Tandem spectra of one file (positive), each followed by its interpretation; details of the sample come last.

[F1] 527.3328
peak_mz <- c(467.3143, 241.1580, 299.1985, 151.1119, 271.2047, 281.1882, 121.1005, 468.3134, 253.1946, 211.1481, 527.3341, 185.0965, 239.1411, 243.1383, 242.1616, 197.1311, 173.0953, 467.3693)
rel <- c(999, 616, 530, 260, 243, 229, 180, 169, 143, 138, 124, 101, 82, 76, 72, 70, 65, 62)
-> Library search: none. Candidate ion formulas, none certain: C32H47O6+, score 0.67. If C32H47O6+: assigned ions: 467.3143 C30H43O4+, 299.1985 C20H27O2+, 281.1882 C20H25O+, 271.2047 C19H27O+, 253.1946 C19H25+, 243.1383 C16H19O2+, 241.1580 C17H21O+, 239.1411 C17H19O+, 211.1481 C16H19+, 197.1311 C15H17+, 185.0965 C13H13O+, 173.0953 C12H13O+, 151.1119 C10H15O+. Precursor loses C2H4O2 to 467.3143. Eluted at 10.6 min.

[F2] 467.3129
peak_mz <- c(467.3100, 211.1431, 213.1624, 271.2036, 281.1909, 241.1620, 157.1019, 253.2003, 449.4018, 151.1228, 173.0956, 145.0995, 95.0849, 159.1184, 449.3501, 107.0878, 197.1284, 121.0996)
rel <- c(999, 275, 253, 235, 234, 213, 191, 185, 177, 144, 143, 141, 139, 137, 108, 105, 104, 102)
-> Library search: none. No formula scored well. Low-mass fragments fit 151.1228 C9H15N2+, 95.0849 C7H11+. Eluted at 10.6 min.

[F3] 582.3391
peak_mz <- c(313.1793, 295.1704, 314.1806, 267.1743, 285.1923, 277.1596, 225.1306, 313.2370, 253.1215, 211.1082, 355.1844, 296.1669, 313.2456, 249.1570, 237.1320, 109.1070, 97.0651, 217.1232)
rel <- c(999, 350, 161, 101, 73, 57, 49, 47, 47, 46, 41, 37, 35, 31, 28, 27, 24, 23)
ion <- c("C20H25O3+", NA, NA, "C19H23O+", NA, "C20H21O+", NA, "C18H33O4+", "C17H17O2+", NA, NA, NA, NA, NA, NA, NA, NA, NA)
-> C34H48NO7+; most likely C34H44O7 as [M+NH4]+. No structure assigned. Estimated probability 0.87. Eluted at 10.8 min.

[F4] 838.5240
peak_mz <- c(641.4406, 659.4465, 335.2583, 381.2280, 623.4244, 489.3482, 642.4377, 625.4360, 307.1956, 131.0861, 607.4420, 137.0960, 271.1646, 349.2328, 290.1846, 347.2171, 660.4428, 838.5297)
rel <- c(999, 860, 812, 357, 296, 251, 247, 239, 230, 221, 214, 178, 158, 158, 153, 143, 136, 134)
ion <- c("C39H61O7+", "C39H63O8+", "C21H35O3+", "C21H33O6+", NA, NA, NA, NA, NA, "C10H11+", "C32H63O10+", "C9H13O+", NA, NA, NA, NA, "C38H62NO8+", "C45H76NO13+ precursor")
-> Ion formula probably C45H76NO13+. Estimated probability 0.57. Eluted at 10.8 min.

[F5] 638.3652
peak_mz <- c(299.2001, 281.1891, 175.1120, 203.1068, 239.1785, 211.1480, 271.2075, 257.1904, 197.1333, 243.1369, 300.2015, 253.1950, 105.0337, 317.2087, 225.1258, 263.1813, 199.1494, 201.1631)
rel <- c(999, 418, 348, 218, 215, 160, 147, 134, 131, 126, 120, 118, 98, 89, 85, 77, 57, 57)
ion <- c("C20H27O2+", "C20H25O+", "C12H15O+", "C13H15O2+", "C18H23+", "C16H19+", NA, "C18H25O+", NA, "C16H19O2+", NA, "C19H25+", "C7H5O+", "C20H29O3+", "C16H17O+", NA, NA, "C15H21+")
-> Ion formula probably C37H52NO8+. Estimated probability 0.56. Eluted at 10.8 min.

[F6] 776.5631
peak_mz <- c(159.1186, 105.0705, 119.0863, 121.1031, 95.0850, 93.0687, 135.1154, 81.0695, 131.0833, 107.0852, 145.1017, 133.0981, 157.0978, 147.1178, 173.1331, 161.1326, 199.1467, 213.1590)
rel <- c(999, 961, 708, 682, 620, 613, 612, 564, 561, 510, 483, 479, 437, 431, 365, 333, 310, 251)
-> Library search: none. No formula scored well. Low-mass fragments fit 107.0852 C8H11+, 105.0705 C8H9+, 95.0850 C7H11+, 81.0695 C6H9+. Eluted at 10.9 min.

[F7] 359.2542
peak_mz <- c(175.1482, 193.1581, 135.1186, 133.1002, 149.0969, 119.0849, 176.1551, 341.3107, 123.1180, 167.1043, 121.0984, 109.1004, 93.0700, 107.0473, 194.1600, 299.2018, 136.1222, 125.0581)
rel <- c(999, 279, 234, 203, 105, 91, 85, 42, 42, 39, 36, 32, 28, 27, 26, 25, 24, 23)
ion <- c("C13H19+", "C13H21O+", NA, NA, NA, "C9H11+", NA, NA, NA, NA, NA, NA, NA, NA, NA, NA, NA, NA)
-> Ion formula probably C23H35O3+. Estimated probability 0.58. Eluted at 10.9 min.

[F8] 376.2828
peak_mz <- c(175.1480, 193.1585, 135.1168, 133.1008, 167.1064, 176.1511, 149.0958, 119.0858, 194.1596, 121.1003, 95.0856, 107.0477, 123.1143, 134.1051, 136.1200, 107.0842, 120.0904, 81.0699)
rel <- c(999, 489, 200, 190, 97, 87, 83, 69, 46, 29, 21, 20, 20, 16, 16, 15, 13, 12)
ion <- c("C13H19+", "C13H21O+", NA, NA, "C10H15O2+", NA, "C10H13O+", "C9H11+", NA, NA, NA, NA, NA, NA, NA, NA, NA, NA)
-> C23H38NO3+; most likely C23H34O3 as [M+NH4]+. No structure assigned. Estimated probability 0.85. Eluted at 10.9 min.

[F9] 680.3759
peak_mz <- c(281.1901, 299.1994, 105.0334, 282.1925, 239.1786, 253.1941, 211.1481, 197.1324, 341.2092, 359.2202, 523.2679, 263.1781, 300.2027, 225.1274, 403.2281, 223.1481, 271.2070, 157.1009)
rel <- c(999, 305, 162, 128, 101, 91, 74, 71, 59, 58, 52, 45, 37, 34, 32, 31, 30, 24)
ion <- c("C20H25O+", "C20H27O2+", "C7H5O+", NA, "C18H23+", "C19H25+", "C16H19+", "C15H17+", "C22H29O3+", NA, "C32H35N4O3+", "C20H23+", NA, NA, NA, NA, NA, NA)
-> Ion formula probably C40H50N5O5+. Estimated probability 0.53. Eluted at 11.0 min.

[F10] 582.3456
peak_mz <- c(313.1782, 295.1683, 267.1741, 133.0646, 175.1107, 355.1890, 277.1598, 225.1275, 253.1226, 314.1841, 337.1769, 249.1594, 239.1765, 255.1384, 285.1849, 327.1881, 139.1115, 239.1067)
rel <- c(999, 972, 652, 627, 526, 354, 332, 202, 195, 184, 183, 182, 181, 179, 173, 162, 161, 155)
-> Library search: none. No formula scored well. Eluted at 11.0 min.

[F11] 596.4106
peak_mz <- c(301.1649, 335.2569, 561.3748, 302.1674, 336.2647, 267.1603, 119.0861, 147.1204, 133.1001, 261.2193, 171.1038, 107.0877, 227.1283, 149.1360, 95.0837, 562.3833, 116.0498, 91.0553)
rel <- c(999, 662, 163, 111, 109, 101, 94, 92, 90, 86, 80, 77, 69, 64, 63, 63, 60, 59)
ion <- c("C15H25O6+", "C21H35O3+", "C33H53O7+ (loss of H2O + NH3)", NA, "C21H36O3+•", "C18H21NO+•", "C9H11+", NA, NA, "C18H29O+", NA, NA, "C12H19O4+", NA, NA, NA, "C8H6N+", NA)
-> Ion formula probably C33H58NO8+. Estimated probability 0.54. Eluted at 11.1 min.

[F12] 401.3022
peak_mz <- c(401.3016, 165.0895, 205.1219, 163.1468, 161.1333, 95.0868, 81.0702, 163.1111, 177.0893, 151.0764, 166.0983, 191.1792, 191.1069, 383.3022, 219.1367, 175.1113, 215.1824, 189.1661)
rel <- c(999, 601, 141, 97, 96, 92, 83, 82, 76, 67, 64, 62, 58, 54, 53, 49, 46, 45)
ion <- c("C26H41O3+ precursor", "C10H13O2+", "C13H17O2+", "C12H19+", NA, NA, "C6H9+", "C11H15O+", NA, NA, "C10H14O2+•", "C14H23+", "C12H15O2+", NA, "C14H19O2+", "C12H15O+", NA, NA)
-> Ion formula probably C26H41O3+. Estimated probability 0.88. Eluted at 11.1 min.
Ranked candidates for C26H42O4 [M+H-H2O]+: 11'-Carboxy-alpha-chromanol, Cc1c(C)c2c(c(C)c1O)CCC(C)(CCCC(C)CCCC(C)CCC(=O)O)O2 0.30 | something else 0.70

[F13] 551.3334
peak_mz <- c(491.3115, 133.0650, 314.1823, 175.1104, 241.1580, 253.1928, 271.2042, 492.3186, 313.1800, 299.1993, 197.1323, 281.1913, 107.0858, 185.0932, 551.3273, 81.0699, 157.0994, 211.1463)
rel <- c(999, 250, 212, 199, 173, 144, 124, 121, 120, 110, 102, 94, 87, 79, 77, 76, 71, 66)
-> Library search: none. No formula scored well. Low-mass fragments fit 107.0858 C8H11+, 81.0699 C6H9+. Eluted at 11.1 min.

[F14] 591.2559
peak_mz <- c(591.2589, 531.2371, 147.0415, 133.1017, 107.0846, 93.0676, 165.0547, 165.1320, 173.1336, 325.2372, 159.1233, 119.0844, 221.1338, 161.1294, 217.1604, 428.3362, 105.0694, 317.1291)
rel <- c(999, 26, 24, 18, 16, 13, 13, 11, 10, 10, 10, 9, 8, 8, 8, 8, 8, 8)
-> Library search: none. No formula scored well. Precursor loses C2H4O2 to 531.2371. Low-mass fragments fit 119.0844 C9H11+, 107.0846 C8H11+, 105.0694 C8H9+. Eluted at 11.1 min.

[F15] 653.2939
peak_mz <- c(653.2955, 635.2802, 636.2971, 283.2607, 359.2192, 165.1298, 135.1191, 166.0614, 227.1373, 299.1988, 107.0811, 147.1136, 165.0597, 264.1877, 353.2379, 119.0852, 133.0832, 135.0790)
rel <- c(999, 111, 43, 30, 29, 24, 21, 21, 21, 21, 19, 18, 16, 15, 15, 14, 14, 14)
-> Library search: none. No formula scored well. Low-mass fragments fit 119.0852 C9H11+, 107.0811 C3H11N2O2+. Eluted at 11.2 min.

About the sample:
Source given for the study: eudicotyledons
MS platform: Maxis II q-TOF
Preparation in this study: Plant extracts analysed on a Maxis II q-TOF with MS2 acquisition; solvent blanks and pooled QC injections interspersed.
Project: Various plant parts
Tags: Euphorbia, LC-MS
